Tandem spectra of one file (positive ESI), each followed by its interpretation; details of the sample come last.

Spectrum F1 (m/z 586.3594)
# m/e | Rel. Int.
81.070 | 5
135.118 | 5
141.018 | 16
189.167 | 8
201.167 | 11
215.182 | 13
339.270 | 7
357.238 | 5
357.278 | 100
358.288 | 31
Tentatively chenodeoxycholoyl-24-O-(beta-glucuronate), CC(CCC(=O)OC1OC(C(=O)O)C(O)C(O)C1O)C1CCC2C3C(O)CC4CC(O)CCC4(C)C3CCC12C or a related isomer (C30H48O10, [M+NH4]+). A better scan would help confirm this. Elutes at 4.2 min.
Chance of each structure for C30H48O10 [M+NH4]+: chenodeoxycholoyl-24-O-(beta-glucuronate), CC(CCC(=O)OC1OC(C(=O)O)C(O)C(O)C1O)C1CCC2C3C(O)CC4CC(O)CCC4(C)C3CCC12C, p=0.21; hyodeoxycholate 6-O-(beta-glucuronate), CC(CCC(=O)O)C1CCC2C3CC(OC4OC(C(=O)O)C(O)C(O)C4O)C4CC(O)CCC4(C)C3CCC12C, p=0.08; CC(CCC(=O)O)C1CCC2C3C(O)CC4CC(OC5OC(C(=O)O)C(O)C(O)C5O)CCC4(C)C3CCC12C, p=0.06; deoxycholic acid 3-glucuronide, CC(CCC(=O)O)C1CCC2C3CCC4CC(OC5OC(C(=O)O)C(O)C(O)C5O)CCC4(C)C3CC(O)C12C, p=0.05; deoxycholoyl-24-O-(beta-glucuronate), CC(CCC(=O)OC1OC(C(=O)O)C(O)C(O)C1O)C1CCC2C3CCC4CC(O)CCC4(C)C3CC(O)C12C, p=0.04; none of these, p=0.56

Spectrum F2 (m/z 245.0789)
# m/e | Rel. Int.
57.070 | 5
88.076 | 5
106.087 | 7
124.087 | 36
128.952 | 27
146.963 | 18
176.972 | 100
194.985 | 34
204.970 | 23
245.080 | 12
The ion is C12H14NaO4+. This ion alone may not settle the call. Much of the strong signal is not assigned to this ion. Elutes at 4.2 min.

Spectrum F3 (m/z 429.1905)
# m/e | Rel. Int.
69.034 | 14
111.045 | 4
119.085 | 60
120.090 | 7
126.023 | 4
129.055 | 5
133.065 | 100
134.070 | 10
Ion formula probably C24H29O7+. Elutes at 4.3 min.

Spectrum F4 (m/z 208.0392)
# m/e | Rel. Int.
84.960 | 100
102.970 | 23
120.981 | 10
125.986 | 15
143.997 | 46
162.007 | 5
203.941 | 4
Reads as calcium adduct ion (CaC7H10N3O2+). Elutes at 4.2 min.

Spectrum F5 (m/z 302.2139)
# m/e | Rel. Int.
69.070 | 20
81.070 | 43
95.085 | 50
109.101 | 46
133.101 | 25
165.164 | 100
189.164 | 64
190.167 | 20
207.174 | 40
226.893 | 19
Ion formula probably C16H32NO2S+. Elutes at 4.3 min.

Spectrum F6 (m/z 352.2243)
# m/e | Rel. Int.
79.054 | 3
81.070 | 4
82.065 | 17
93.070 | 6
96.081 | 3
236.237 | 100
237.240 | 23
The ion is C16H35NO5P+. Elutes at 4.3 min.

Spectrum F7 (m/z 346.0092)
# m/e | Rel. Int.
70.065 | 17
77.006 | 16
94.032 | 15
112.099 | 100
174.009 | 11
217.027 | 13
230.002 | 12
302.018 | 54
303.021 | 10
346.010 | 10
Reads as iron adduct ion (FeC10H14N2O8+). A better scan would help confirm this. Elutes at 4.2 min.

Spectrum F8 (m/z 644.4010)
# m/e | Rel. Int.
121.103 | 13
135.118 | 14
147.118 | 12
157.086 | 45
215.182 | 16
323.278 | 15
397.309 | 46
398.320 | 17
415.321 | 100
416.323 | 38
Ion formula probably C33H58NO11+. This ion alone may not settle the call. Elutes at 4.2 min.

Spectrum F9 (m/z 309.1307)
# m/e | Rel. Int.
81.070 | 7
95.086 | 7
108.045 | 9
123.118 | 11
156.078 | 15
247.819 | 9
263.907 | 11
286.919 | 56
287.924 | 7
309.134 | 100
Ion formula probably C16H21O6+. The call may need more than this one scan. Elutes at 4.2 min.

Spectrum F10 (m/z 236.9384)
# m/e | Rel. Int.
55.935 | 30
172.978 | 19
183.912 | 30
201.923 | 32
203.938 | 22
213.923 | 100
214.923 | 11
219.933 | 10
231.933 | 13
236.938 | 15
Reads as inorganic or metal-containing ion. Elutes at 4.2 min.

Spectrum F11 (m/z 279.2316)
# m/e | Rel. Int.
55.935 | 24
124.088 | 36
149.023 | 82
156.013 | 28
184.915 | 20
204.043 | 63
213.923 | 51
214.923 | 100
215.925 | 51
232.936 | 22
The ion is C18H31O2+. Much of the strong signal is not assigned to this ion. Elutes at 4.2 min.

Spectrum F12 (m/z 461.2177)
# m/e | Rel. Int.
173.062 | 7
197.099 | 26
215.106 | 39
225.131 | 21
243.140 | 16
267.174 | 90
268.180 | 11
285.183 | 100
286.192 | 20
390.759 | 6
Ion C25H33O8+, likely [M+H]+ of C25H32O8; structure open. Elutes at 4.2 min.

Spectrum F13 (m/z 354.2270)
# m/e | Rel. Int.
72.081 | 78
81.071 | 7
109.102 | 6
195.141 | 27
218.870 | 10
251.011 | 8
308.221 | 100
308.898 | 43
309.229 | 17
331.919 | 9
Mass differences fit CH2O2 to 308.221. Ion formula probably C19H32NO5+. This ion alone may not settle the call. Elutes at 4.2 min.

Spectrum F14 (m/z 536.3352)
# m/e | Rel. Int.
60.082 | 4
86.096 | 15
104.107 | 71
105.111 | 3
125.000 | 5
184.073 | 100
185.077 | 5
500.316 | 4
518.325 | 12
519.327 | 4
Mass differences fit H2O to 518.325. Tentatively the lipid LPC 18:2;O (C26H50NO8P, [M+H]+). Elutes at 4.3 min.

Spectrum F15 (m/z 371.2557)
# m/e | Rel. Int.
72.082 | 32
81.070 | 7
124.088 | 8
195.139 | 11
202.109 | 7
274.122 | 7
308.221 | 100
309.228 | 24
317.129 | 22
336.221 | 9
Ion formula probably C24H35O3+. A better scan would help confirm this. Much of the strong signal is not assigned to this ion. Elutes at 4.2 min.

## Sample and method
Organism: Homo sapiens
Mass spectrometer: Q Exactive
Preparation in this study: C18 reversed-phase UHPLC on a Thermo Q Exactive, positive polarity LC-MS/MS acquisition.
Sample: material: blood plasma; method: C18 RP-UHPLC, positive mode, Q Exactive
Study: ONR HumanStudy
Repository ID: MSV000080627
